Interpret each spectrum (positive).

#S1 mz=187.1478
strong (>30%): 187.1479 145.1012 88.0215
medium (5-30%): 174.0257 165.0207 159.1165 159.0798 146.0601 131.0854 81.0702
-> Composition C14H19+; not identified further. A better scan would help confirm this. Elutes at 3.6 min.
Peak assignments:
  m/z 81.0702 C6H9+
  m/z 131.0854 C10H11+ (C4H8 lost)
  m/z 145.1012 C11H13+ (C3H6 lost)
  m/z 159.1165 C12H15+ (C2H4 lost)
  m/z 187.1479 precursor

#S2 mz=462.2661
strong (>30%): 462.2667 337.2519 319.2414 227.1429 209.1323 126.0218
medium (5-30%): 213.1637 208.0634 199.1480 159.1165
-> Ion formula probably C26H40NO4S+. Elutes at 3.6 min.
Peak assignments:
  m/z 126.0218 C2H8NO3S+
  m/z 159.1165 C12H15+
  m/z 199.1480 C15H19+
  m/z 208.0634 C7H14NO4S+
  m/z 209.1323 C16H17+
  m/z 213.1637 C16H21+
  m/z 227.1429 C16H19O+
  m/z 319.2414 C24H31+
  m/z 337.2519 C24H33O+
  m/z 462.2667 precursor

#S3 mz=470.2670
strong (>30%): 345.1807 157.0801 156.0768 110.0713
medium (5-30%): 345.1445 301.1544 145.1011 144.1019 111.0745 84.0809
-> By mass alone: 145.1011 C11H13+, 144.1019 C7H14NO2+, 110.0713 C5H8N3+, 84.0809 C5H10N+. No confident formula. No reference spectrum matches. Elutes at 3.7 min.

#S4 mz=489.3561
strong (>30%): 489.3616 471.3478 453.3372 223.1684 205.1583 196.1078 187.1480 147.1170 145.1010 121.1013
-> By mass alone: 147.1170 C11H15+, 145.1010 C11H13+, 121.1013 C9H13+. No confident formula. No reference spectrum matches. Elutes at 3.7 min.

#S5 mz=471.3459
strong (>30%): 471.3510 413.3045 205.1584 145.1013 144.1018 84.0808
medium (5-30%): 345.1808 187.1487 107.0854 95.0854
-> By mass alone: 145.1013 C11H13+, 144.1018 C7H14NO2+, 107.0854 C8H11+, 95.0854 C7H11+, 84.0808 C5H10N+. No confident formula. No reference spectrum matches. Elutes at 3.7 min.

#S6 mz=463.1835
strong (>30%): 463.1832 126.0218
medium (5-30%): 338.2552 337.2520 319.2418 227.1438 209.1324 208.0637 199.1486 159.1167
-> Likely Diferuloyl putrescine, COc1cc(C=CC(=O)NCCCCNC(=O)C=Cc2ccc(O)c(OC)c2)ccc1O (C24H28N2O6, [M+Na]+). This ion alone may not settle the call. Elutes at 3.7 min.
Peak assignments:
  m/z 159.1167 C12H15+
  m/z 199.1486 C15H19+
  m/z 208.0637 C13H8N2O+•
  m/z 209.1324 C16H17+
  m/z 227.1438 C16H19O+
  m/z 463.1832 precursor

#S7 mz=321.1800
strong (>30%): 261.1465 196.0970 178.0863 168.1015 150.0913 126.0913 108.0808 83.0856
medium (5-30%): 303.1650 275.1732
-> C17H25N2O4+; most likely C17H24N2O4 as [M+H]+. No structure assigned. A better scan would help confirm this. Elutes at 3.7 min.
Peak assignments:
  m/z 83.0856 C6H11+
  m/z 108.0808 C7H10N+
  m/z 126.0913 C7H12NO+
  m/z 150.0913 C9H12NO+
  m/z 168.1015 C9H14NO2+
  m/z 178.0863 C10H12NO2+
  m/z 196.0970 C10H14NO3+

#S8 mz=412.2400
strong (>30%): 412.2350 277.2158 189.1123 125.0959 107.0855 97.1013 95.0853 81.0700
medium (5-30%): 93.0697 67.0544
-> By mass alone: 125.0959 C8H13O+, 107.0855 C8H11+, 97.1013 C7H13+, 95.0853 C7H11+, 93.0697 C7H9+, 81.0700 C6H9+, 67.0544 C5H7+. No confident formula. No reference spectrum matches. Elutes at 3.7 min.

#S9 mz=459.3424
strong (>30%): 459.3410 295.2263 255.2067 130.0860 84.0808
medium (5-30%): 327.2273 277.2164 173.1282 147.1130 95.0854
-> C24H47N2O6+; most likely C24H46N2O6 as [M+H]+. No structure assigned. Class: Carboxylic acids and derivatives. Elutes at 3.7 min.
Peak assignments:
  m/z 84.0808 C5H10N+
  m/z 95.0854 C7H11+
  m/z 130.0860 C6H12NO2+
  m/z 147.1130 C6H15N2O2+
  m/z 173.1282 C8H17N2O2+
  m/z 255.2067 C14H27N2O2+
  m/z 295.2263 C18H31O3+
  m/z 327.2273 C17H31N2O4+
  m/z 459.3410 precursor

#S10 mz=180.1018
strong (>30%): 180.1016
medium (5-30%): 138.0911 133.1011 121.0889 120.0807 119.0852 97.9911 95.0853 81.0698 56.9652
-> Composition C10H14NO2+; not identified further. A better scan would help confirm this. Elutes at 3.7 min.
Peak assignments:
  m/z 81.0698 C6H9+ (C4H5NO2 lost)
  m/z 95.0853 C7H11+ (C3H3NO2 lost)
  m/z 119.0852 C9H11+ (CH3NO2 lost)
  m/z 120.0807 C8H10N+ (C2H4O2 lost)
  m/z 121.0889 C8H11N+•
  m/z 138.0911 C8H12NO+ (C2H2O lost)
  m/z 180.1016 precursor

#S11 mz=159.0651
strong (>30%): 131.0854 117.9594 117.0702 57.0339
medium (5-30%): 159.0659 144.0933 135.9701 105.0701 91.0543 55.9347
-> Ion formula probably C7H11O4+. A better scan would help confirm this. Elutes at 3.7 min.

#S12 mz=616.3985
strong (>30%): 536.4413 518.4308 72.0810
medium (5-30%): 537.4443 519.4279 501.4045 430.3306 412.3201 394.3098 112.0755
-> C31H58N3O7S+; most likely C31H57N3O7S as [M+H]+. No structure assigned. Class: Steroids and steroid derivatives. Elutes at 3.7 min.
Peak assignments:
  m/z 72.0810 C4H10N+
  m/z 112.0755 C6H10NO+
  m/z 394.3098 C19H44N3O3S+
  m/z 430.3306 C27H44NO3+
  m/z 518.4308 C31H56N3O3+ (H2O4S lost)
  m/z 536.4413 C31H58N3O4+ (SO3 lost)
Structure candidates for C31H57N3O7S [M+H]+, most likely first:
  CC(CCC(=O)NCCCCNCCCN)C1CCC2C3C(O)CC4CC(OS(=O)(=O)O)CCC4(C)C3CC(O)C12C (in silico), p=7%
  CC(CCC(=O)NCCCNCCCCN)C1CCC2C3C(O)CC4CC(OS(=O)(=O)O)CCC4(C)C3CC(O)C12C (in silico), p=7%
  not listed, p=86%

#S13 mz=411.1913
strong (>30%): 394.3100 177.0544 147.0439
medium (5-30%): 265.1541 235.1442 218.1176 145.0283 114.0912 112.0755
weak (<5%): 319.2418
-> [M+H]+ of C23H26N2O5; best candidate, uncertain: COc1cc(C=CC(=O)NCCCCNC(=O)C=Cc2ccc(O)cc2)ccc1O. Class: Cinnamic acids and derivatives. Elutes at 3.7 min.
Peak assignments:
  m/z 112.0755 C6H10NO+
  m/z 114.0912 C6H12NO+
  m/z 145.0283 C9H5O2+
  m/z 147.0439 C9H7O2+
  m/z 177.0544 C10H9O3+
  m/z 218.1176 C13H16NO2+
  m/z 235.1442 C13H19N2O2+
  m/z 265.1541 C14H21N2O3+
Structure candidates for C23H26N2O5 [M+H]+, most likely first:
  COc1cc(C=CC(=O)NCCCCNC(=O)C=Cc2ccc(O)cc2)ccc1O, p=70%
  Coumaroyl feruloylputrescine, COc1cc(C=CC(=O)N(CCCCN)C(=O)C=Cc2ccc(O)cc2)ccc1O, p=4%
  not listed, p=26%

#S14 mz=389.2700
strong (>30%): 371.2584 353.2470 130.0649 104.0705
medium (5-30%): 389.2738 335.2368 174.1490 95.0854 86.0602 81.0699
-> Ion formula probably C24H37O4+. Class: Steroids and steroid derivatives. Elutes at 3.8 min.
Peak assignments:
  m/z 81.0699 C6H9+
  m/z 95.0854 C7H11+
  m/z 335.2368 C24H31O+ (3 H2O lost)
  m/z 353.2470 C24H33O2+ (2 H2O lost)
  m/z 371.2584 C24H35O3+ (H2O lost)

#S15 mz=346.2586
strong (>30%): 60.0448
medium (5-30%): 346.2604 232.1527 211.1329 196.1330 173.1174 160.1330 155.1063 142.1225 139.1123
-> C18H36NO5+; most likely C18H35NO5 as [M+H]+. No structure assigned. A better scan would help confirm this. Elutes at 3.8 min.
Peak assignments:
  m/z 60.0448 C2H6NO+
  m/z 139.1123 C9H15O+
  m/z 142.1225 C8H16NO+
  m/z 155.1063 C9H15O2+
  m/z 160.1330 C8H18NO2+
  m/z 173.1174 C9H17O3+
  m/z 346.2604 precursor

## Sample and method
Sample origin: Mus musculus
Instrument: Q Exactive
Preparation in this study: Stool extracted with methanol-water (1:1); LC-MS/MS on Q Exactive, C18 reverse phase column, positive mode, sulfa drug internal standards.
Sample metadata: sleep: ad libitum; treatment: BBS (control); strain: C57BL/6N; extract: methanol-water (1:1); material: stool; latitude and longitude as deposited: 42.06 N, 87.67 W; time: post stress; method: C18 reverse phase, positive mode, Q Exactive
Title: ONR Primary - Stool
MassIVE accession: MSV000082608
